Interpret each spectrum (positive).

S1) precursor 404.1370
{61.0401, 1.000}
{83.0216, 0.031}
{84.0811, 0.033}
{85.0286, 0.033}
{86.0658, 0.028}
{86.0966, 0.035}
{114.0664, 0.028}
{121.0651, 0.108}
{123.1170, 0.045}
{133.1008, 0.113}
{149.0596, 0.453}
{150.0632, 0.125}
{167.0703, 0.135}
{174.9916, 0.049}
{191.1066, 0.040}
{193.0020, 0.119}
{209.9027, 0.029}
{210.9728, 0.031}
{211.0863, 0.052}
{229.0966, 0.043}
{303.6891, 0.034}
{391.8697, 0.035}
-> Fragments with one fitting formula: 133.1008 C10H13+, 121.0651 C8H9O+. Formula: undetermined. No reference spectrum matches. Eluted at 119 s.

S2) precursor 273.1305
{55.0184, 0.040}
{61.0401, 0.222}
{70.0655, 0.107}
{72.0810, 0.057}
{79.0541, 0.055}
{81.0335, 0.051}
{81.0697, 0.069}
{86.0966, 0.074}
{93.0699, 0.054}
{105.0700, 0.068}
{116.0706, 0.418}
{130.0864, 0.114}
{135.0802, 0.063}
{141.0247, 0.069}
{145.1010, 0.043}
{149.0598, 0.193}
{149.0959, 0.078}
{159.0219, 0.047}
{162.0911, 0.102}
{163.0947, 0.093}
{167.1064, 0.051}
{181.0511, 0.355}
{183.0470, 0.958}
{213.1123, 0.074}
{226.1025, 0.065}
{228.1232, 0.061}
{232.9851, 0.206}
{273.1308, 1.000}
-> Fragments with one fitting formula: 149.0959 C10H13O+, 135.0802 C9H11O+, 130.0864 C6H12NO2+, 116.0706 C5H10NO2+, 105.0700 C8H9+, 93.0699 C7H9+, 86.0966 C5H12N+, 81.0697 C6H9+, 81.0335 C5H5O+, 79.0541 C6H7+, 72.0810 C4H10N+, 70.0655 C4H8N+. Formula: undetermined. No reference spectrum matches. Eluted at 120 s.

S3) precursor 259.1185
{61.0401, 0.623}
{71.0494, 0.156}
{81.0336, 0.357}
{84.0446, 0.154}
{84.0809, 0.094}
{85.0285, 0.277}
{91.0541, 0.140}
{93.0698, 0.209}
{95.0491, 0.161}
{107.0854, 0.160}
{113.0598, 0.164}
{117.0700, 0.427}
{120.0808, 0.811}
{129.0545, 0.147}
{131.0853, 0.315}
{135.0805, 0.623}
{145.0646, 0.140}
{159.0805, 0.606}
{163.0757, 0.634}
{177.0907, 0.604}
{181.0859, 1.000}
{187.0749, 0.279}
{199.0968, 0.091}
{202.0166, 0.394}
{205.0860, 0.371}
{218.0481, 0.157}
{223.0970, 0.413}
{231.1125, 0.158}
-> Neutral losses: 2 H2O to 223.0970, 3 H2O to 205.0860, C6H10O4 to 113.0598. Fragments with one fitting formula: 135.0805 C9H11O+, 131.0853 C10H11+, 129.0545 C6H9O3+, 120.0808 C8H10N+, 113.0598 C6H9O2+, 107.0854 C8H11+, 95.0491 C6H7O+, 93.0698 C7H9+, 91.0541 C7H7+, 85.0285 C4H5O2+, 84.0809 C5H10N+, 84.0446 C4H6NO+, 81.0336 C5H5O+, 71.0494 C4H7O+. Often a marker: 120.0808 (phenylalanine immonium), 84.0446 (glutamate or glutamine fragment); isomers are possible. Formula: undetermined. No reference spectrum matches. Eluted at 121 s.

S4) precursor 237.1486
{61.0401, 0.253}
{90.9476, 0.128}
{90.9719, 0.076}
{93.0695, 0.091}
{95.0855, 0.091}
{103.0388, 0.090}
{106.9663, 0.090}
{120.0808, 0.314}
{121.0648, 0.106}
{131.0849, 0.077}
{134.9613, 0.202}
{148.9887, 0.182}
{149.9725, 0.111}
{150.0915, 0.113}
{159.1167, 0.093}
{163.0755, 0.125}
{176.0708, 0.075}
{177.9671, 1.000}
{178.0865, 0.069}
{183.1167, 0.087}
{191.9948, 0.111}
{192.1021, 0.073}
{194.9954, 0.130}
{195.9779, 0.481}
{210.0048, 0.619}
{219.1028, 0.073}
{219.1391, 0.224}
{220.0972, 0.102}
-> Neutral losses: H2O to 219.1391. Fragments with one fitting formula: 159.1167 C12H15+, 131.0849 C10H11+, 121.0648 C8H9O+, 103.0388 C4H7O3+, 95.0855 C7H11+, 93.0695 C7H9+. Formula: undetermined. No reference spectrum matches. Eluted at 121 s.

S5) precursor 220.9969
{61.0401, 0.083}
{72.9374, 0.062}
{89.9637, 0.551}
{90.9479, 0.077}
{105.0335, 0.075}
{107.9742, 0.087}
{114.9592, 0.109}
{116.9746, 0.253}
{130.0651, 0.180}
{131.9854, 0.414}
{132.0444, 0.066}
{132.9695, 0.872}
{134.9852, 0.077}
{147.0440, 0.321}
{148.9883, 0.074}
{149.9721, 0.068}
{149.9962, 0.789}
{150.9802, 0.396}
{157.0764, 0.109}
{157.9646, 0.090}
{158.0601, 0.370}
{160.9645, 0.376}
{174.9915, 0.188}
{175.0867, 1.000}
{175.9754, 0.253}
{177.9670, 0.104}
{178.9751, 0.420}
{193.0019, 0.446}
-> Likely iron adduct ion: FeC3H9N4O4+. Eluted at 124 s.

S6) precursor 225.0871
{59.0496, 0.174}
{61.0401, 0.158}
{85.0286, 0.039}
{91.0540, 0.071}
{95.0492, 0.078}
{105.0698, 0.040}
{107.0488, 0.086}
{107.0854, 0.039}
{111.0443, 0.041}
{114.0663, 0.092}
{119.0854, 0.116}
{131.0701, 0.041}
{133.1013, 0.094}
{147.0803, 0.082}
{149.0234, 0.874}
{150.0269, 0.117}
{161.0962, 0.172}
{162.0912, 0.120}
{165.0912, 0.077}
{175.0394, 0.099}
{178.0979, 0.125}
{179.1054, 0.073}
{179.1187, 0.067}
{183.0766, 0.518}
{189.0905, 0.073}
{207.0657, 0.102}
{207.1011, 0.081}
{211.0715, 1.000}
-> Best ion formula, uncertain: C10H13N2O4+. The call may need more than this one scan. Eluted at 125 s.
Peak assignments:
59.0496 = C3H7O+
91.0540 = C7H7+
95.0492 = C6H7O+
107.0488 = C7H7O+
111.0443 = C6H7O2+
119.0854 = C9H11+
131.0701 = C6H11O3+
149.0234 = C8H5O3+
183.0766 = C8H11N2O3+
211.0715 = C9H11N2O4+

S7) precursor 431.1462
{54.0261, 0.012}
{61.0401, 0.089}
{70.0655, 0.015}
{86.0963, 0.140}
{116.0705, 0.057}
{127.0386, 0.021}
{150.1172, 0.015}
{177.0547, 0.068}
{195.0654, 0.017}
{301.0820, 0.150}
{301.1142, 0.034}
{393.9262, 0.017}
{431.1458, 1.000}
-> Ion C16H28N2NaO8S+, likely [M+Na]+ of C16H28N2O8S; structure open. Another ion of the same compound would help confirm this. Eluted at 127 s.
Peak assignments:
70.0655 = C4H8N+
86.0963 = C5H12N+
116.0705 = C5H10NO2+
127.0386 = C6H7O3+
177.0547 = C10H9O3+
195.0654 = C10H11O4+
301.0820 = C10H18N2NaO5S+
431.1458 = C16H28N2NaO8S+ precursor

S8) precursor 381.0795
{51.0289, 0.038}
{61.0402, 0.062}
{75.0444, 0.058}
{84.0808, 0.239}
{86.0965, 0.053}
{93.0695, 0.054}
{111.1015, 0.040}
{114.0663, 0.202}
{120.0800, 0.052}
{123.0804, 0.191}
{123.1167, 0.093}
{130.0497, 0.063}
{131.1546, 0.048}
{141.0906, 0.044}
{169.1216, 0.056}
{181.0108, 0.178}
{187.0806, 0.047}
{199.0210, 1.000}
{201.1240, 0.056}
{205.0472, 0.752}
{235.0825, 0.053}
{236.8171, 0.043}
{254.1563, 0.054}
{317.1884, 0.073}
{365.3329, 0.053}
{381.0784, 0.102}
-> Neutral losses: C6H8O6 to 205.0472. Fragments with one fitting formula: 130.0497 C5H8NO3+, 123.1167 C9H15+, 123.0804 C8H11O+, 120.0800 C8H10N+, 114.0663 C4H8N3O+, 93.0695 C7H9+, 86.0965 C5H12N+, 84.0808 C5H10N+, 75.0444 C3H7O2+. Often a marker: 84.0808 (lysine or pipecolate immonium); isomers are possible. Tentative formulas, best first: C14H17N6O3S2+ (score 0.15, explains 87%). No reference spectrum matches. Eluted at 129 s.

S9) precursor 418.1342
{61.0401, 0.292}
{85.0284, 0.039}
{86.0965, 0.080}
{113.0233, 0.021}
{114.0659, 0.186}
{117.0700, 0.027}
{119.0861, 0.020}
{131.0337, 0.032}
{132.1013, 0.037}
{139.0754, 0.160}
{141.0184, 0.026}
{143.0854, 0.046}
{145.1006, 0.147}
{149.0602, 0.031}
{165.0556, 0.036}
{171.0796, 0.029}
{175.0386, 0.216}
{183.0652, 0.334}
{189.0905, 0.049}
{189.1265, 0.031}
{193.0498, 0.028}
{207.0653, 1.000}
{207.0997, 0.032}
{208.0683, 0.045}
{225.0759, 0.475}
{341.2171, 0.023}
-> [M+NH4]+ of C17H20O11; a weak lead is Sinapic acid glucuronide, COc1cc(C=CC(=O)O)cc(OC)c1OC1OC(C(=O)O)C(O)C(O)C1O or something close to it. Eluted at 129 s.
Possible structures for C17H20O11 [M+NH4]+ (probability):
Sinapic acid glucuronide, COc1cc(C=CC(=O)O)cc(OC)c1OC1OC(C(=O)O)C(O)C(O)C1O (11%)
not listed (89%)
Peak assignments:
139.0754 = C8H11O2+
143.0854 = C11H11+
145.1006 = C11H13+
175.0386 = C10H7O3+
183.0652 = C9H11O4+
189.0905 = C12H13O2+
207.0653 = C11H11O4+
225.0759 = C11H13O5+

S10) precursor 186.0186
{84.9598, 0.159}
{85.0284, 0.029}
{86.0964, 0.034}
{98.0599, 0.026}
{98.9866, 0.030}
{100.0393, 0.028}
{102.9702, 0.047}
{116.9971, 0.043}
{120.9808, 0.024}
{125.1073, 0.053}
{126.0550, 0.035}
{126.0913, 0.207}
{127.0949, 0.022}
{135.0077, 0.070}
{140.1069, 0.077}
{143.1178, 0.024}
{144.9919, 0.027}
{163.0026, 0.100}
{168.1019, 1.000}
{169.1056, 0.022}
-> Formula: undetermined. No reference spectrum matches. Eluted at 130 s.

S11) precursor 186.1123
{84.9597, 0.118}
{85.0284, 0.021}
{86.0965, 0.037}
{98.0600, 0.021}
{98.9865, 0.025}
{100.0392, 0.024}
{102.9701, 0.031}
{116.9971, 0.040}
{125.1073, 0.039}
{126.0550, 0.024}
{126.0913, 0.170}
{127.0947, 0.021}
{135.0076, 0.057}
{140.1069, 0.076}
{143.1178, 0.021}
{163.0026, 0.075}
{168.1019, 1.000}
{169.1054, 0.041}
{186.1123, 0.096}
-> Ion C9H16NO3+, likely [M+H]+ of C9H15NO3; structure open. Eluted at 130 s.
Peak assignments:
126.0913 = C7H12NO+
140.1069 = C8H14NO+
168.1019 = C9H14NO2+
186.1123 = C9H16NO3+ precursor

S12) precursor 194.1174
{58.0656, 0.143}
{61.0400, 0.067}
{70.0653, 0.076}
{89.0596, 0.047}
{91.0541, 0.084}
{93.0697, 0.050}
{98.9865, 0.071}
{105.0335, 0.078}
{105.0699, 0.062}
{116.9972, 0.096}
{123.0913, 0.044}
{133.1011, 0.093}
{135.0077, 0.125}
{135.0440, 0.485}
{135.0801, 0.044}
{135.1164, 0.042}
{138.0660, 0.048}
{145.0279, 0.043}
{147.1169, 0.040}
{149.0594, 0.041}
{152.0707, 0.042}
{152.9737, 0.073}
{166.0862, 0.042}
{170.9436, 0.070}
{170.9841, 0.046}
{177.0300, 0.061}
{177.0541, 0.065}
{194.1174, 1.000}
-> Ion C11H16NO2+, likely [M+H]+ of C11H15NO2; structure open. Eluted at 131 s.
Peak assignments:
58.0656 = C3H8N+
70.0653 = C4H8N+
91.0541 = C7H7+
93.0697 = C7H9+
105.0335 = C7H5O+
105.0699 = C8H9+
133.1011 = C10H13+
135.0440 = C8H7O2+
135.0801 = C9H11O+
135.1164 = C10H15+
149.0594 = C9H9O2+
152.0707 = C8H10NO2+
166.0862 = C9H12NO2+
194.1174 = C11H16NO2+ precursor

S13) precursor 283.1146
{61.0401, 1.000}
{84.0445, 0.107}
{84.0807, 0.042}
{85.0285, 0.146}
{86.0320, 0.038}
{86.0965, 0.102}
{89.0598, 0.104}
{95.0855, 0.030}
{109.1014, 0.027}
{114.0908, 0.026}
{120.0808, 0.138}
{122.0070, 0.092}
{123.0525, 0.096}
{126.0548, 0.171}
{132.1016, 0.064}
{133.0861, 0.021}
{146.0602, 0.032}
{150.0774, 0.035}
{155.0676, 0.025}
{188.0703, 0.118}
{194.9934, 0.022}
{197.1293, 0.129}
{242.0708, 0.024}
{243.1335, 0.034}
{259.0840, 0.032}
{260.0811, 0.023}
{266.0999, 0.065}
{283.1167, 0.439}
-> Fragments with one fitting formula: 132.1016 C6H14NO2+, 126.0548 C6H8NO2+, 120.0808 C8H10N+, 89.0598 C4H9O2+, 85.0285 C4H5O2+, 84.0445 C4H6NO+. Formula: undetermined. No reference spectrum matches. Eluted at 132 s.

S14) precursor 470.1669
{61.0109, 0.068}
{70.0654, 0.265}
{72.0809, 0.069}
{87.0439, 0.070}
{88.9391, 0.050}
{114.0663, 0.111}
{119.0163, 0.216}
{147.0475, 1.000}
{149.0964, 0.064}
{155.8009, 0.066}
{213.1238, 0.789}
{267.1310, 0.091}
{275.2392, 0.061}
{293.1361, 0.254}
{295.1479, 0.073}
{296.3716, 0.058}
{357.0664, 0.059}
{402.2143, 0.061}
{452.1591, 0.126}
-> Fragments with one fitting formula: 149.0964 C10H13O+, 114.0663 C4H8N3O+, 87.0439 C4H7O2+, 72.0809 C4H10N+, 70.0654 C4H8N+. Often a marker: 70.0654 (proline immonium); isomers are possible. Formula: undetermined. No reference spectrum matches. Eluted at 132 s.

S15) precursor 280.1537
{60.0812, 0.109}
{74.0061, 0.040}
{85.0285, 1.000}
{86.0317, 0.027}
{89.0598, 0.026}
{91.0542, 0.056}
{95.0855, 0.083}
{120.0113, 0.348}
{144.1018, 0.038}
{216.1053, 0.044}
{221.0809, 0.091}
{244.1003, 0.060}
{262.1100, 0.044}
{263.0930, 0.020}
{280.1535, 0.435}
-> Best ion formula, uncertain: C15H22NO4+. Eluted at 132 s.
Peak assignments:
60.0812 = C3H10N+
85.0285 = C4H5O2+
91.0542 = C7H7+
95.0855 = C7H11+
221.0809 = C12H13O4+
280.1535 = C15H22NO4+ precursor

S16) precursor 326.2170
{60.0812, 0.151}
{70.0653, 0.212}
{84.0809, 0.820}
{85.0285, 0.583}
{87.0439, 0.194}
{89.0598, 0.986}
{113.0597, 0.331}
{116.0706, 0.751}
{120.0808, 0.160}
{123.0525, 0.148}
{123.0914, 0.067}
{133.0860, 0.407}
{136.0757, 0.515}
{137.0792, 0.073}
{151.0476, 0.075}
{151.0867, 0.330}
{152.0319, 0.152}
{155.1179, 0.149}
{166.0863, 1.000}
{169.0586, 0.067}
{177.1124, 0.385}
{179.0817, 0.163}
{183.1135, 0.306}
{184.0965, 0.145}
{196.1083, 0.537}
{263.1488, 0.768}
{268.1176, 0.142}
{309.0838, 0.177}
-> Best ion formula, uncertain: C14H32NO7+. Another ion of the same compound would help confirm this. Eluted at 132 s.
Peak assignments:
60.0812 = C3H10N+
70.0653 = C4H8N+
84.0809 = C5H10N+
85.0285 = C4H5O2+
87.0439 = C4H7O2+
89.0598 = C4H9O2+
113.0597 = C6H9O2+
116.0706 = C5H10NO2+
120.0808 = C8H10N+
133.0860 = C6H13O3+
136.0757 = C8H10NO+
166.0863 = C9H12NO2+
177.1124 = C8H17O4+
196.1083 = C11H16O3+•
263.1488 = C12H23O6+

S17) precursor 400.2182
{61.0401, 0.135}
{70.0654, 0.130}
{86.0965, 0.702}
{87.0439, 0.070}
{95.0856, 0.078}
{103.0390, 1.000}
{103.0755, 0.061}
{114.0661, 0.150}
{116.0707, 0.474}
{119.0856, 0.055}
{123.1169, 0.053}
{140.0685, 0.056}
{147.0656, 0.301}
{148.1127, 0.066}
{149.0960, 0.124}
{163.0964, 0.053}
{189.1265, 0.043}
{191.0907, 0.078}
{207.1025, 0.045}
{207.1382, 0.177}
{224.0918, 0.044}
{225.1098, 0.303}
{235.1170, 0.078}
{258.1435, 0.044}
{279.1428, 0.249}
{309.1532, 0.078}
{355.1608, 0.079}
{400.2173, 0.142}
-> Likely magnesium adduct ion: MgC18H34NO7+. Eluted at 134 s.

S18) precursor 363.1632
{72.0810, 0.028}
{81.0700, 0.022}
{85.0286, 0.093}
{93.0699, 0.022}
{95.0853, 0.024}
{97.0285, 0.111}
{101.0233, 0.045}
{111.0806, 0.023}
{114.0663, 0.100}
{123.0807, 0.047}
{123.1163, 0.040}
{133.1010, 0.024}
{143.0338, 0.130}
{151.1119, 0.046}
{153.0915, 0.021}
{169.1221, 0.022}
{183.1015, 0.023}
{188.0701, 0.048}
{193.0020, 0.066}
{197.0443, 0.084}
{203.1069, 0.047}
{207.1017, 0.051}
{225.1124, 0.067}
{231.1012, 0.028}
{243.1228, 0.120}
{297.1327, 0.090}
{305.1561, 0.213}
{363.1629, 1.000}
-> Fragments with one fitting formula: 169.1221 C10H17O2+, 153.0915 C9H13O2+, 151.1119 C10H15O+, 133.1010 C10H13+, 123.1163 C9H15+, 123.0807 C8H11O+, 114.0663 C4H8N3O+, 111.0806 C7H11O+, 101.0233 C4H5O3+, 97.0285 C5H5O2+, 95.0853 C7H11+, 93.0699 C7H9+, 85.0286 C4H5O2+, 81.0700 C6H9+, 72.0810 C4H10N+. Formula: undetermined. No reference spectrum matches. Eluted at 134 s.

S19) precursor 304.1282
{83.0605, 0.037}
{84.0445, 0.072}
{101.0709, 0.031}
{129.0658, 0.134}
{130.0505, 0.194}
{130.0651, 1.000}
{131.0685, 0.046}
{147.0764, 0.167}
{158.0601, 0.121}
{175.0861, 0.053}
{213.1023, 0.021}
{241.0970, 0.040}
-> Likely indol-3-ylacetylglutamine, NC(=O)CCC(NC(=O)Cc1c[nH]c2ccccc12)C(=O)O (C15H17N3O4, [M+H]+). Eluted at 135 s.
Possible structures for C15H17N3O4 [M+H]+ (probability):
indol-3-ylacetylglutamine, NC(=O)CCC(NC(=O)Cc1c[nH]c2ccccc12)C(=O)O (72%)
not listed (28%)
Peak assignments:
84.0445 = C4H6NO+
129.0658 = C5H9N2O2+
130.0505 = C5H8NO3+ from *C(CCC(N)=O)C(=O)O
130.0651 = C9H8N+ indolylmethyl (quinolinium)
147.0764 = C5H11N2O3+ from *NC(CCC(N)=O)C(=O)O
158.0601 = C10H8NO+ from *C(=O)Cc1c[nH]c2ccccc12
175.0861 = C10H11N2O+ from *NC(=O)Cc1c[nH]c2ccccc12

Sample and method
Species: Homo sapiens
Mass spectrometer: Q Exactive
Sample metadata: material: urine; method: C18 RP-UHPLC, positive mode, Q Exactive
Project: IIN - Seed Urine Data
Repository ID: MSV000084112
